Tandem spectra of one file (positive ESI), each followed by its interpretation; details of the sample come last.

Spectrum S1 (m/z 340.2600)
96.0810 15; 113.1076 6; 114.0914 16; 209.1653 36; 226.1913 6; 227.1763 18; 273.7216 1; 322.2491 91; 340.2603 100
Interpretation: [M+H]+ of C18H33N3O3, probably O=C1CCCCCNC(=O)CCCCCNC(=O)CCCCCN1. Class: Lactams. (p = 0.75). Observed at 120 s.
Fragment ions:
  m/z 340.2603 C18H34N3O3+ precursor
  m/z 322.2491 C18H32N3O2+ loss of H2O
  m/z 227.1763 C12H23N2O2+
  m/z 226.1913 C12H24N3O+
  m/z 209.1653 C12H21N2O+
  m/z 114.0914 C6H12NO+
  m/z 113.1076 C6H13N2+
  m/z 96.0810 C6H10N+
Ranked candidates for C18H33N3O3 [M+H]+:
  0.75 O=C1CCCCCNC(=O)CCCCCNC(=O)CCCCCN1
  0.25 not listed

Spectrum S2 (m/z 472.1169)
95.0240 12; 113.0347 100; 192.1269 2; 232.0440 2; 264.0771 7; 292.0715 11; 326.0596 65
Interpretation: Losses from the precursor: C6H10O4 to 326.0596. Fragments with one fitting formula: 113.0347 C4H5N2O2+, 95.0240 C4H3N2O+. No confident formula. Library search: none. Observed at 121 s.

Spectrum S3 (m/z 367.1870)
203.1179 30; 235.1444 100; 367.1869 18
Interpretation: Tentative composition C18H27N2O6+. (p = 0.89). Observed at 121 s.
Fragment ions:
  m/z 367.1869 C18H27N2O6+ precursor
  m/z 235.1444 C13H19N2O2+
  m/z 203.1179 C12H15N2O+
Ranked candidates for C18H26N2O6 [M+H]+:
  0.26 CCCCCCC#Cc1c(C)n(C2OC(CO)C(O)C2O)c(=O)[nH]c1=O
  0.74 not listed

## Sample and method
Species: Amycolatopsis
MS platform: Q-Exactive
Study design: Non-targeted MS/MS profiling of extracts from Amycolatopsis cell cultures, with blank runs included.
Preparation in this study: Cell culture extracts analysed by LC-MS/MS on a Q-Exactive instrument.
This injection: method: Q-Exactive LC-MS/MS; material: cell culture extract
Study: Amycolatopsis Extracts
Keywords: Amycolatopsis, LC-MS/MS, extracts
